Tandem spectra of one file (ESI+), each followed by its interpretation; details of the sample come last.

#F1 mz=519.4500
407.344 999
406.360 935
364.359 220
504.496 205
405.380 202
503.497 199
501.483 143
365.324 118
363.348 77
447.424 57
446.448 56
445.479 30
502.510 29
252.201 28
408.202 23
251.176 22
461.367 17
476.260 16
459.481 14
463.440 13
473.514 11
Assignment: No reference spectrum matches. Formula candidates: C32H59N2O3+ 0.13. Observed at 2653 s.

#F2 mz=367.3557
311.313 999
97.101 996 C7H13+
109.101 948 C8H13+
111.117 906 C8H15+
123.116 835 C9H15+
95.085 693 C7H11+
311.163 501
322.309 487
339.343 468
121.101 432 C9H13+
125.132 409 C9H17+
349.341 403
299.277 376
339.231 355
151.147 352 C11H19+
149.132 344 C11H17+
137.131 334 C10H17+
99.080 292 C6H11O+
310.310 281
123.080 231 C8H11O+
255.099 220
163.148 215 C12H19+
297.294 208
213.204 207
111.080 195 C7H11O+
331.335 180 C24H43+
165.164 179 C12H21+
135.116 174 C10H15+
Assignment: Likely formula C24H46O2 ([M+H]+, ion C24H47O2+). Confidence 0.71. Observed at 2655 s.

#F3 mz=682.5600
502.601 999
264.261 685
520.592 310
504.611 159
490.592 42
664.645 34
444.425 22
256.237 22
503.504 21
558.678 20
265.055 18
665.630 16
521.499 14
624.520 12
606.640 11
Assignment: Likely inorganic or metal-containing ion. Confidence 0.80. Observed at 2658 s.

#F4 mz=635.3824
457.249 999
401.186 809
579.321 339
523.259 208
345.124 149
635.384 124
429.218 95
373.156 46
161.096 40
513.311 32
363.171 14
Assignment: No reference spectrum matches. Formula candidates: C39H56O5P+ 0.10. Mass differences fit C4H8 to 579.321. Observed at 2667 s.

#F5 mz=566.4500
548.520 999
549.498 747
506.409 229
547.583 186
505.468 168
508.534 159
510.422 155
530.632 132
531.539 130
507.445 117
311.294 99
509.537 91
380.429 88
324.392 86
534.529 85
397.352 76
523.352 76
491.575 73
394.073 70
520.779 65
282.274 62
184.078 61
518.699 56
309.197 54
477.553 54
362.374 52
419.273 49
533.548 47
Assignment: Tentative composition C30H65NO6P+. A better scan would help confirm this. Observed at 2689 s.

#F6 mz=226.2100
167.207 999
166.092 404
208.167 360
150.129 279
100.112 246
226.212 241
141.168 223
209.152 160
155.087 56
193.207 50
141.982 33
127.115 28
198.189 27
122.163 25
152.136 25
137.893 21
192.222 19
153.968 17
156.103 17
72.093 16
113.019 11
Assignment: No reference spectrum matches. Formula: undetermined. Observed at 2729 s.

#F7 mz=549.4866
95.085 999 C7H11+
437.186 842
109.101 649 C8H13+
97.101 409 C7H13+
381.124 388
123.117 332 C9H15+
121.101 316 C9H13+
493.249 311
135.116 252 C10H15+
549.491 211 precursor
111.117 176 C8H15+
137.132 148 C10H17+
93.070 143 C7H9+
149.132 133 C11H17+
107.085 120 C8H11+
377.395 74
151.147 65 C11H19+
211.205 59 C14H27O+
163.148 56 C12H19+
265.252 49 C18H33O+
111.080 45 C7H11O+
97.065 40
125.132 37
237.221 31
325.061 30
247.242 29
125.096 26
165.163 23
Assignment: Tentative composition C35H65O4+. Observed at 2739 s.

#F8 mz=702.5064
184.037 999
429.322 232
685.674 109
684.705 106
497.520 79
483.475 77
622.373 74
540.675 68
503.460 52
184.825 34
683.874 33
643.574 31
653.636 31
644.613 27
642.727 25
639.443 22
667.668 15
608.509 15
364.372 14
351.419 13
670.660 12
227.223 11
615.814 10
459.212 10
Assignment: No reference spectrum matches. Formula candidates: C38H73NO8P+ 0.43. Observed at 2750 s.

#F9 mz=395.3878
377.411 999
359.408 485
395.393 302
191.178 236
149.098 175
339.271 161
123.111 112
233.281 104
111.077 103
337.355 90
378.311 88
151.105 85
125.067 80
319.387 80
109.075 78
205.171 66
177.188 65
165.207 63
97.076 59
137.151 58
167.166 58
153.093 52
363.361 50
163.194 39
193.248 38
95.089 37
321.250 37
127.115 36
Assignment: Composition C26H51O2+; not identified further. A better scan would help confirm this. Some main peaks are unassigned, so the spectrum may be mixed. Observed at 2772 s.

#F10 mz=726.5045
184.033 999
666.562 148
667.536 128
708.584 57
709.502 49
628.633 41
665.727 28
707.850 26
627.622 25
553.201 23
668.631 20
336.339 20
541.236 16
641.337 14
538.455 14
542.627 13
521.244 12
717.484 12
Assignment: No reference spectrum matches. Formula candidates: C38H74NNaO8P+ 0.21. Observed at 2778 s.

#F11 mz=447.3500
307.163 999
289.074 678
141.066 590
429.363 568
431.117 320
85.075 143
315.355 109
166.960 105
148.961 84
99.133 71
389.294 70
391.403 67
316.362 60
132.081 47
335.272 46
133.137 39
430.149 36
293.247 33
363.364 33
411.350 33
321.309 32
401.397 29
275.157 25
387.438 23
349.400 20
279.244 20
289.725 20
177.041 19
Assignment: Tentative composition C28H47O4+. A better scan would help confirm this. Some main peaks are unassigned, so the spectrum may be mixed. Observed at 2797 s.

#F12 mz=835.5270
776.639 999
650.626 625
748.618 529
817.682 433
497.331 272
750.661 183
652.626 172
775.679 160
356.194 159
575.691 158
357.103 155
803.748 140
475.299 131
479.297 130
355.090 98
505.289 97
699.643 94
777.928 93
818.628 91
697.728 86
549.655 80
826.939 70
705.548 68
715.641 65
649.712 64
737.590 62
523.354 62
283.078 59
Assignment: Tentative composition C43H80O13P+. This ion alone may not settle the call. Some main peaks are unassigned, so the spectrum may be mixed. Observed at 2829 s.

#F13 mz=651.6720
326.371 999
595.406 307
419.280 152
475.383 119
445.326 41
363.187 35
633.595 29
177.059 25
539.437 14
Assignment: Tentative composition C42H87N2O2+. A better scan would help confirm this. Some main peaks are unassigned, so the spectrum may be mixed. Observed at 2836 s.

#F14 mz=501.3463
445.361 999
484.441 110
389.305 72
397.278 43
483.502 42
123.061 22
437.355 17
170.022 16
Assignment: Likely formula C31H49O3P ([M+H]+, ion C31H50O3P+). Likely class: Benzene and substituted derivatives. A better scan would help confirm this. Confidence 0.90. Observed at 2847 s.

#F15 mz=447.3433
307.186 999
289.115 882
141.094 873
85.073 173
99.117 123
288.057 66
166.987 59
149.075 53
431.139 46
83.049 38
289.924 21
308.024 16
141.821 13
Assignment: Tentative composition C28H47O4+. A better scan would help confirm this. Some main peaks are unassigned, so the spectrum may be mixed. Observed at 2855 s.

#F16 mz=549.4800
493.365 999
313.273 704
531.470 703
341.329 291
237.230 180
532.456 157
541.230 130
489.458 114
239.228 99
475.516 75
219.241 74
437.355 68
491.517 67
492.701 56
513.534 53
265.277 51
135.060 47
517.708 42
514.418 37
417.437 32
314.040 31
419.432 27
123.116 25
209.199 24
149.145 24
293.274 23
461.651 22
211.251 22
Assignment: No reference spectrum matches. Formula: undetermined. Mass differences fit NH3 to 532.456, H2O to 531.470, C2H4O2 to 489.458. Observed at 2863 s.

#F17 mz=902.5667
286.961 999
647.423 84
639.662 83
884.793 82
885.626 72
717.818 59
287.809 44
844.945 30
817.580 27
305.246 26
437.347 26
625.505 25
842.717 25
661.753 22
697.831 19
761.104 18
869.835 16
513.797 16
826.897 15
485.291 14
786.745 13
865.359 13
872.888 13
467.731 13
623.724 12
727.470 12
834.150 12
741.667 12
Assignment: Tentative composition C47H85NO13P+. This ion alone may not settle the call. Confidence 0.72. Observed at 2878 s.

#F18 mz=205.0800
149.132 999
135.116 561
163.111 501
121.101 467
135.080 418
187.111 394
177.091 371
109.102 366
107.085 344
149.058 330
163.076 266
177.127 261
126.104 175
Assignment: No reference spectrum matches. Formula: undetermined. Observed at 2885 s.

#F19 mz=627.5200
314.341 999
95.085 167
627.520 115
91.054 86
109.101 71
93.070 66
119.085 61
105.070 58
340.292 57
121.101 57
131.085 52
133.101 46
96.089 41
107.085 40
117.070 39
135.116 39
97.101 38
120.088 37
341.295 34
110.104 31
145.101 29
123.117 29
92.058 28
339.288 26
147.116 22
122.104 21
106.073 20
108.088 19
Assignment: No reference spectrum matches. Formula: undetermined. Fragments with one fitting formula: 131.085 C10H11+, 121.101 C9H13+, 119.085 C9H11+, 109.101 C8H13+, 105.070 C8H9+, 95.085 C7H11+, 93.070 C7H9+, 91.054 C7H7+. Observed at 2893 s.

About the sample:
Source: Homo sapiens
Acquired on: LTQ Orbitrap Velos
Material: primary lung fibroblasts
Time: 24 h
Method: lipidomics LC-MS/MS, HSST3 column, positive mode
Treatment: icMERS-CoV infection
Project: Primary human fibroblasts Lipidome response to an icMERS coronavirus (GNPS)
